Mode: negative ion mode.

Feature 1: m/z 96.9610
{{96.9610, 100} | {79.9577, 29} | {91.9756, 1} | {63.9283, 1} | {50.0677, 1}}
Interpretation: Reads as inorganic or metal-containing ion. Eluted at 135 s. CE 53.

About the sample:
Sample origin: Rattus norvegicus
Acquired on: Thermo Q Exactive Orbitrap
Time: 3 weeks treatment
Material: serum
Treatment: vehicle (saline)
Health: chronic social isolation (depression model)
This injection: group: Chronic social isolation; chromatography: HILIC; SeQuant ZIC-HILIC (150 x 2.1mm,5um)
Dataset: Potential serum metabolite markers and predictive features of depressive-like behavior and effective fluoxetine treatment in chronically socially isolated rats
